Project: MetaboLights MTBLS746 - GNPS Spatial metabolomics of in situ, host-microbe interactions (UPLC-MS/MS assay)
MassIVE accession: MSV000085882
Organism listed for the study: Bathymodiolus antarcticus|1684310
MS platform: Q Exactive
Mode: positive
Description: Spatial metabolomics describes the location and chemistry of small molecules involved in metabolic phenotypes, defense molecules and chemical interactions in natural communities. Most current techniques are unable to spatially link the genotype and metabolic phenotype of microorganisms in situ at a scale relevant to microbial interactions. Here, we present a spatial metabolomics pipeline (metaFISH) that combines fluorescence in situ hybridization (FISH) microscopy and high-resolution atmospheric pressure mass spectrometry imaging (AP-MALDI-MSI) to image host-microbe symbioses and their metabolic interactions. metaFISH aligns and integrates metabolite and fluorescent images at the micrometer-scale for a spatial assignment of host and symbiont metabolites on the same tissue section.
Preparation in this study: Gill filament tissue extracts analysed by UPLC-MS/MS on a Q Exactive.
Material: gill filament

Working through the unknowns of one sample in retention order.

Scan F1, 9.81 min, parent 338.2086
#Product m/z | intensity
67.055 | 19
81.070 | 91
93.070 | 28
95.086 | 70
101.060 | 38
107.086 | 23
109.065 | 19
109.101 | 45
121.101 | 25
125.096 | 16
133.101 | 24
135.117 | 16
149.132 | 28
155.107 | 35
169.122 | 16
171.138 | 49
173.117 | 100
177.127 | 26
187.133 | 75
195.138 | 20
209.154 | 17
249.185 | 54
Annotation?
Fragments with one fitting formula: 173.117 C9H17O3+, 171.138 C10H19O2+, 155.107 C9H15O2+, 135.117 C10H15+, 133.101 C10H13+, 125.096 C8H13O+, 121.101 C9H13+, 109.101 C8H13+, 109.065 C7H9O+, 107.086 C8H11+, 101.060 C5H9O2+, 95.086 C7H11+, 93.070 C7H9+, 81.070 C6H9+, 67.055 C5H7+. No confident formula. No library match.

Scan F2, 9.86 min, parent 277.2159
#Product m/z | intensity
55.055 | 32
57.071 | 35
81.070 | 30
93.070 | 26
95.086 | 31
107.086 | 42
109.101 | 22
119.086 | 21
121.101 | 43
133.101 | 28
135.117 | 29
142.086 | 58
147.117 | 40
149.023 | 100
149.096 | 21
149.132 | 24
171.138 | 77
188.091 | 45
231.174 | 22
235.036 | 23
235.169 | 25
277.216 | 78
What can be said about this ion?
Ion formula C18H29O2+; adduct and structure open. Confidence 1.00.
Peak assignments: 277.216 C18H29O2+ precursor; 235.169 C15H23O2+ (C3H6 lost); 231.174 C16H23O+ (C2H6O lost); 171.138 C10H19O2+; 149.132 C11H17+; 149.096 C10H13O+; 147.117 C11H15+; 135.117 C10H15+; 133.101 C10H13+; 121.101 C9H13+; 119.086 C9H11+; 109.101 C8H13+; 107.086 C8H11+; 95.086 C7H11+; 93.070 C7H9+; 81.070 C6H9+; 57.071 C4H9+; 55.055 C4H7+

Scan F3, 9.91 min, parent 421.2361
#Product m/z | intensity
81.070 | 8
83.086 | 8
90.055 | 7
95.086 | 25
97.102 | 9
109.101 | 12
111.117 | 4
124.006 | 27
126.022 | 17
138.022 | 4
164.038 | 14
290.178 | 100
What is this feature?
Fragments with one fitting formula: 109.101 C8H13+, 97.102 C7H13+, 95.086 C7H11+, 90.055 C3H8NO2+, 83.086 C6H11+, 81.070 C6H9+. Ranked ion formulas (unconfirmed): C22H34ClN4O2+ 0.08. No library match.

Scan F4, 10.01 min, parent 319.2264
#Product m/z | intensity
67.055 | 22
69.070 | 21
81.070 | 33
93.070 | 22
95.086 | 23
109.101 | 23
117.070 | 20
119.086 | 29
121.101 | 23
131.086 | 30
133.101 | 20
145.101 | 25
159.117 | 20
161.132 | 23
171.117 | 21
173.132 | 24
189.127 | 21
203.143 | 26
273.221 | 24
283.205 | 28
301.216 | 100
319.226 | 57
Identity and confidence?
Tentatively Prostaglandin A1, CCCCCC(O)C=CC1C=CC(=O)C1CCCCCCC(=O)O (C20H32O4, [M+H-H2O]+). Confidence 0.57.
Peak assignments: 319.226 C20H31O3+ precursor; 283.205 C20H27O+ (2 H2O lost); 273.221 C19H29O+ (CH2O2 lost); 203.143 C14H19O+; 189.127 C13H17O+; 173.132 C13H17+; 171.117 C13H15+; 161.132 C12H17+; 159.117 C12H15+; 145.101 C11H13+; 133.101 C10H13+; 131.086 C10H11+; 121.101 C9H13+; 119.086 C9H11+; 117.070 C9H9+; 109.101 C8H13+; 95.086 C7H11+; 93.070 C7H9+; 81.070 C6H9+; 69.070 C5H9+; 67.055 C5H7+
Ranked candidates: Prostaglandin A1, CCCCCC(O)C=CC1C=CC(=O)C1CCCCCCC(=O)O as [M+H-H2O]+ (0.57); CCCCCC(O)C=CC1=C(CCCCCCC(=O)O)CCC1=O as [M+H-H2O]+ (0.09); CCCCCC1C(=O)C=CC1C=CC(O)CCCCCCC(=O)O as [M+H-H2O]+ (0.04); CC1CCC2(CO)C(C(=O)O)=CCCC2C1(C)CCC(CO)CCO as [M+H-2H2O]+ (0.04); none of these (0.26)

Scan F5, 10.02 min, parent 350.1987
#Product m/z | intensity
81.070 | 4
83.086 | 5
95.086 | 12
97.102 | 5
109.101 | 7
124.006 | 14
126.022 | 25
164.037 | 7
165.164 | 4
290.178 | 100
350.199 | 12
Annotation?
Best ion formula, uncertain: C16H32NO5S+.

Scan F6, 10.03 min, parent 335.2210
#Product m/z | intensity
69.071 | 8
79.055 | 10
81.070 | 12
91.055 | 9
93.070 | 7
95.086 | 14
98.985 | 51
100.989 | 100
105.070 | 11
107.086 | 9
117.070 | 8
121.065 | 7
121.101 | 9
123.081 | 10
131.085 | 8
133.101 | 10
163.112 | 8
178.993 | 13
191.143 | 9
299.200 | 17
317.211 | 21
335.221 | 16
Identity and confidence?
Best ion formula, uncertain: C20H31O4+. Much of the strong signal is not assigned to this ion.

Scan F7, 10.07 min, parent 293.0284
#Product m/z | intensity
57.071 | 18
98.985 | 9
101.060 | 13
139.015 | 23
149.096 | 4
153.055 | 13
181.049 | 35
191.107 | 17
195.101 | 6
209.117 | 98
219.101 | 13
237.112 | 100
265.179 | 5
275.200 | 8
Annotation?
Fragments with one fitting formula: 153.055 C8H9O3+. No confident formula. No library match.

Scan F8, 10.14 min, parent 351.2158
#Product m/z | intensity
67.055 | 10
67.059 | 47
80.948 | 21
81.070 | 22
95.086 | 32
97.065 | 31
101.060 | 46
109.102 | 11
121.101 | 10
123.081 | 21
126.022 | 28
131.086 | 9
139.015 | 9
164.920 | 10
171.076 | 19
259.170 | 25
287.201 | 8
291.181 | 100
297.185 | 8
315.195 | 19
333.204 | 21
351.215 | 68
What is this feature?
Neutral losses: 2 H2O to 315.195. Fragments with one fitting formula: 131.086 C10H11+, 123.081 C8H11O+, 121.101 C9H13+, 109.102 C8H13+, 101.060 C5H9O2+, 97.065 C6H9O+, 95.086 C7H11+, 81.070 C6H9+. No confident formula. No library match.

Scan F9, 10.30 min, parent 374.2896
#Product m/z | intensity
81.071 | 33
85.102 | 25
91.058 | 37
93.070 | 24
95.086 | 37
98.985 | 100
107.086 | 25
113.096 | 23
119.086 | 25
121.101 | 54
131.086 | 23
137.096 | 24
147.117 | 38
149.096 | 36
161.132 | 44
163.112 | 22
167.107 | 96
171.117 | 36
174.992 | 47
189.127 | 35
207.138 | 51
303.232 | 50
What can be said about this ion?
Best ion formula, uncertain: C20H40NO5+. Confidence 0.73.
Peak assignments: 303.232 C20H31O2+ (H9NO3 lost); 189.127 C13H17O+; 171.117 C13H15+; 167.107 C10H15O2+; 163.112 C11H15O+; 161.132 C12H17+; 149.096 C10H13O+; 147.117 C11H15+; 137.096 C9H13O+; 131.086 C10H11+; 121.101 C9H13+; 119.086 C9H11+; 113.096 C7H13O+; 107.086 C8H11+; 95.086 C7H11+; 93.070 C7H9+; 85.102 C6H13+; 81.071 C6H9+
Ranked candidates for C20H36O5 [M+NH4]+: 13,14-dihydro Prostaglandin E1, CCCCCC(O)CCC1C(O)CC(=O)C1CCCCCCC(=O)O (0.10); none of these (0.90)

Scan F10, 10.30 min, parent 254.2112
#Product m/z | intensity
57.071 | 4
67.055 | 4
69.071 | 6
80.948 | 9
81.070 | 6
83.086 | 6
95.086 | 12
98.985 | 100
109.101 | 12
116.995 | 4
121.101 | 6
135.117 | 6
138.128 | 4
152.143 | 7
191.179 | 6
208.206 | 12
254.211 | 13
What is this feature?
Ion formula C15H28NO2+; adduct and structure open. Much of the strong signal is not assigned to this ion.

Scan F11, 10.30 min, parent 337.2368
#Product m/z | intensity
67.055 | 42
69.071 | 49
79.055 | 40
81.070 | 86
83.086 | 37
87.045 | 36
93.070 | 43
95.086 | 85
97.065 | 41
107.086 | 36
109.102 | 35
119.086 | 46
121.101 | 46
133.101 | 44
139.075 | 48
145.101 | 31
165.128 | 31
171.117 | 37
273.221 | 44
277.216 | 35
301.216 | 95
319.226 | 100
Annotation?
Ion C20H33O4+, likely [M+H]+ of C20H32O4; structure open. Confidence 0.71.
Peak assignments: 277.216 C18H29O2+ (C2H4O2 lost); 171.117 C13H15+; 165.128 C11H17O+; 145.101 C11H13+; 139.075 C8H11O2+; 133.101 C10H13+; 121.101 C9H13+; 119.086 C9H11+; 109.102 C8H13+; 107.086 C8H11+; 97.065 C6H9O+; 95.086 C7H11+; 93.070 C7H9+; 87.045 C4H7O2+; 83.086 C6H11+; 81.070 C6H9+; 79.055 C6H7+; 69.071 C5H9+; 67.055 C5H7+
Ranked candidates for C20H32O4 [M+H]+: PGB1, CCCCCC(O)C=CC1=C(CCCCCCC(=O)O)C(=O)CC1 (0.15); none of these (0.85)

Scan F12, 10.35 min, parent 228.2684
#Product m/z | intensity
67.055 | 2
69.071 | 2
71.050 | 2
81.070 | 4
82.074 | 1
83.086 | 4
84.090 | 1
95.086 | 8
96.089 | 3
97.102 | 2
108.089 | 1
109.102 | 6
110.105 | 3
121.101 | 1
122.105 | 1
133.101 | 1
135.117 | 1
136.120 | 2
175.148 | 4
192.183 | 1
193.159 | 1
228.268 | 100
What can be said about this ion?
Ion formula C15H34N+; adduct and structure open.

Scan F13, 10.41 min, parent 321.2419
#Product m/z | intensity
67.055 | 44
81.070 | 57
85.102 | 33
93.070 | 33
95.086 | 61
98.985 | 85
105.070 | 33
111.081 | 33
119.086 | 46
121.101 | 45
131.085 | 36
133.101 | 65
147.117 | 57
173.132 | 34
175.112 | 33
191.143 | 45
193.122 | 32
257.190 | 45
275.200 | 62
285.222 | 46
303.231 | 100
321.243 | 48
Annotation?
Ion formula C20H33O3+; adduct and structure open. Confidence 1.00.
Peak assignments: 321.243 C20H33O3+ precursor; 285.222 C20H29O+ (2 H2O lost); 275.200 C18H27O2+ (C2H6O lost); 257.190 C18H25O+ (C2H8O2 lost); 193.122 C12H17O2+; 191.143 C13H19O+; 175.112 C12H15O+; 173.132 C13H17+; 147.117 C11H15+; 133.101 C10H13+; 131.085 C10H11+; 121.101 C9H13+; 119.086 C9H11+; 111.081 C7H11O+; 105.070 C8H9+; 95.086 C7H11+; 93.070 C7H9+; 85.102 C6H13+; 81.070 C6H9+; 67.055 C5H7+
Ranked candidates: CCCCCC(O)C#CC=CCCC1CC1CCCCC(=O)O as [M+H]+ (0.04); 11-Deoxy-PGE1, CCCCCC(O)C=CC1CCC(=O)C1CCCCCCC(=O)O as [M+H-H2O]+ (0.03); none of these (0.93)

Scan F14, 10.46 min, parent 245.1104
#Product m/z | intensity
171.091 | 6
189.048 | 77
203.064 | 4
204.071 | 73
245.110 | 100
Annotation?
Ion C14H17N2S+, likely [M+H]+ of C14H16N2S; structure open. This scan alone may not settle the call. Confidence 0.71.
Peak assignments: 245.110 C14H17N2S+ precursor; 204.071 C11H12N2S+•; 203.064 C11H11N2S+ (C3H6 lost); 189.048 C10H9N2S+ (C4H8 lost); 171.091 C11H11N2+ (C3H6S lost)

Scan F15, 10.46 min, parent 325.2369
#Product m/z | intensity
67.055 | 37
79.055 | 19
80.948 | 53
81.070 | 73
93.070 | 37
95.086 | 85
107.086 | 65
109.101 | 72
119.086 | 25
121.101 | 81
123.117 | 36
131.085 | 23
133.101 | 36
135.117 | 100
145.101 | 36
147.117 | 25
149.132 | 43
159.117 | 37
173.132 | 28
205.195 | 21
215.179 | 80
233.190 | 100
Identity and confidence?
Probably MG 16:3, C19H32O4, as [M+H]+. Confidence 0.87.
Peak assignments: 233.190 C16H25O+ (C3H8O3 lost); 215.179 C16H23+; 205.195 C15H25+; 173.132 C13H17+; 159.117 C12H15+; 149.132 C11H17+; 147.117 C11H15+; 145.101 C11H13+; 135.117 C10H15+; 133.101 C10H13+; 131.085 C10H11+; 123.117 C9H15+; 121.101 C9H13+; 119.086 C9H11+; 109.101 C8H13+; 107.086 C8H11+; 95.086 C7H11+; 93.070 C7H9+; 81.070 C6H9+; 79.055 C6H7+; 67.055 C5H7+

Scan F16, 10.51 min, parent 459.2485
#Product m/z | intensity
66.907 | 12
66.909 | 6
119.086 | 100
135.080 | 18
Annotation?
Fragments with one fitting formula: 135.080 C9H11O+, 119.086 C9H11+. Ranked ion formulas (unconfirmed): C25H35N2O6+ 0.42. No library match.

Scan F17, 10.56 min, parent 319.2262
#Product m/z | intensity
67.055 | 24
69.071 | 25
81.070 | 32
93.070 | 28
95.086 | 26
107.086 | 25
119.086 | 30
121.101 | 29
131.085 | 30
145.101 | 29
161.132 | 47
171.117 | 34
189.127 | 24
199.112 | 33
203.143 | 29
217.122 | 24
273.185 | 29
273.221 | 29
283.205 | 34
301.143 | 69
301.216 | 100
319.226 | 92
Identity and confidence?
Ion formula C20H31O3+; adduct and structure open. Confidence 1.00.
Peak assignments: 319.226 C20H31O3+ precursor; 273.185 C18H25O2+ (C2H6O lost); 217.122 C14H17O2+; 203.143 C14H19O+; 189.127 C13H17O+; 171.117 C13H15+; 161.132 C12H17+; 145.101 C11H13+; 131.085 C10H11+; 121.101 C9H13+; 119.086 C9H11+; 107.086 C8H11+; 95.086 C7H11+; 93.070 C7H9+; 81.070 C6H9+; 69.071 C5H9+; 67.055 C5H7+

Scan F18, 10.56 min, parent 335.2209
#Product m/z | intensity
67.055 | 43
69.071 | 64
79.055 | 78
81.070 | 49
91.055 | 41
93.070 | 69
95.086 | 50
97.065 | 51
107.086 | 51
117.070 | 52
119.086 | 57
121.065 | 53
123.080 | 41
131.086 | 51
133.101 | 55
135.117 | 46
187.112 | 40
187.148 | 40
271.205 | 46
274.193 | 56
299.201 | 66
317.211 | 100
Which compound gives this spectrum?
Ion formula C20H31O4+; adduct and structure open. Confidence 0.99.
Peak assignments: 299.201 C20H27O2+ (2 H2O lost); 274.193 C18H26O2+•; 187.148 C14H19+; 187.112 C13H15O+; 135.117 C10H15+; 133.101 C10H13+; 131.086 C10H11+; 123.080 C8H11O+; 121.065 C8H9O+; 119.086 C9H11+; 117.070 C9H9+; 107.086 C8H11+; 97.065 C6H9O+; 95.086 C7H11+; 93.070 C7H9+; 91.055 C7H7+; 81.070 C6H9+; 79.055 C6H7+; 69.071 C5H9+; 67.055 C5H7+

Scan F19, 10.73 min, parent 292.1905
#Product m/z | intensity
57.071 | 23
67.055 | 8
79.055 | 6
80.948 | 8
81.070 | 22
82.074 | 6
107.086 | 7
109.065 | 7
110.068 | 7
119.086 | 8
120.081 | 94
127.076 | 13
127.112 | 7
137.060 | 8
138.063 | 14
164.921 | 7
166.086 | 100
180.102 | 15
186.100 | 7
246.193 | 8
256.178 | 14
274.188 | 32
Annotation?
Ion C17H26NO3+, likely [M+H]+ of C17H25NO3; structure open. Likely class: Carboxylic acids and derivatives. Confidence 0.82.
Peak assignments: 180.102 C10H14NO2+; 166.086 C9H12NO2+; 137.060 C8H9O2+; 127.112 C8H15O+; 127.076 C7H11O2+; 120.081 C8H10N+; 119.086 C9H11+; 109.065 C7H9O+; 107.086 C8H11+; 81.070 C6H9+; 79.055 C6H7+; 67.055 C5H7+; 57.071 C4H9+
Ranked candidates for C17H25NO3 [M+H]+: Phe-C8:0, CCCCCCCC(=O)NC(Cc1ccccc1)C(=O)O (0.15); CC(C)CCCCC(=O)NC(Cc1ccccc1)C(=O)O (in silico) (0.11); 2-(5,5-dimethylhexanoylamino)-3-phenylpropanoic acid, CC(C)(C)CCCC(=O)NC(Cc1ccccc1)C(=O)O (0.04); CCC(C)CCCC(=O)NC(Cc1ccccc1)C(=O)O (in silico) (0.03); none of these (0.67)

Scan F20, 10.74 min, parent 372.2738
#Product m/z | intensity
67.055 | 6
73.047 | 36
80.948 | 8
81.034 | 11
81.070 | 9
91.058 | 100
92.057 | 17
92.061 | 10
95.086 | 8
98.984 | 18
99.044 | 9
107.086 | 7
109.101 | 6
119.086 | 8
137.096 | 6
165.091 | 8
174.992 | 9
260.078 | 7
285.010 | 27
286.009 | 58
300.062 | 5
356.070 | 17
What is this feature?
Fragments with one fitting formula: 137.096 C9H13O+, 119.086 C9H11+, 109.101 C8H13+, 107.086 C8H11+, 99.044 C5H7O2+, 95.086 C7H11+, 81.070 C6H9+, 81.034 C5H5O+, 67.055 C5H7+. No confident formula. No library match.

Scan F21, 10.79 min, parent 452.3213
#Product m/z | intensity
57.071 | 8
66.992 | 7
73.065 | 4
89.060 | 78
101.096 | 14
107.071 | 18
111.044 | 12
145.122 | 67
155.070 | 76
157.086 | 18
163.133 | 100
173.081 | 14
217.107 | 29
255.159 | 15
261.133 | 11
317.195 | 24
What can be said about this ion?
Likely Bis[2-(2-butoxyethoxy)ethyl] hexandioate, CCCCOCCOCCOC(=O)CCCCC(=O)OCCOCCOCCCC (C22H42O8, [M+NH4]+). Confidence 0.71.
Peak assignments: 217.107 C10H17O5+; 173.081 C8H13O4+; 163.133 C8H19O3+ (piece *OCCOCCOCCCC); 157.086 C8H13O3+; 155.070 C8H11O3+; 145.122 C8H17O2+ (piece *CCOCCOCCCC); 111.044 C6H7O2+; 107.071 C4H11O3+; 101.096 C6H13O+ (piece *CCOCCCC); 89.060 C4H9O2+; 73.065 C4H9O+ (piece *OCCCC); 57.071 C4H9+ (piece *CCCC)
Ranked candidates for C22H42O8 [M+NH4]+: Bis[2-(2-butoxyethoxy)ethyl] hexandioate, CCCCOCCOCCOC(=O)CCCCC(=O)OCCOCCOCCCC (0.71); bis[2-(2-butoxyethoxy)ethyl] 2-propylpropanedioate, CCCCOCCOCCOC(=O)C(CCC)C(=O)OCCOCCOCCCC (0.03); none of these (0.26)

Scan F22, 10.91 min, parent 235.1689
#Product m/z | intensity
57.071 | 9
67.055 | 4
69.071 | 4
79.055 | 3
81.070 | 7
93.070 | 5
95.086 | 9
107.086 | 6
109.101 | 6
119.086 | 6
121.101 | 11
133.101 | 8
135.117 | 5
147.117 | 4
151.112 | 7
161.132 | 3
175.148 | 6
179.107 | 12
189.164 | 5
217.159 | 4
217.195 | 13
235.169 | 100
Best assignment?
Ion C15H23O2+, likely [M+H]+ of C15H22O2; structure open. Confidence 0.93.
Peak assignments: 235.169 C15H23O2+ precursor; 217.159 C15H21O+ (H2O lost); 189.164 C14H21+ (CH2O2 lost); 179.107 C11H15O2+ (C4H8 lost); 175.148 C13H19+ (C2H4O2 lost); 161.132 C12H17+ (C3H6O2 lost); 151.112 C10H15O+ (C5H8O lost); 147.117 C11H15+ (C4H8O2 lost); 135.117 C10H15+; 133.101 C10H13+; 121.101 C9H13+; 119.086 C9H11+; 109.101 C8H13+; 107.086 C8H11+; 95.086 C7H11+; 93.070 C7H9+; 81.070 C6H9+; 79.055 C6H7+; 69.071 C5H9+; 67.055 C5H7+; 57.071 C4H9+
Ranked candidates for C15H22O2 [M+H]+: 3,5-Ditert-butyl-4-hydroxybenzaldehyde, CC(C)(C)c1cc(C=O)cc(C(C)(C)C)c1O (0.21); 3,5-Di-tert-butylsalicylaldehyde, CC(C)(C)c1cc(C=O)c(O)c(C(C)(C)C)c1 (0.13); 3,5-Di-tert-butylbenzoic acid, CC(C)(C)c1cc(C(=O)O)cc(C(C)(C)C)c1 (0.04); none of these (0.62)
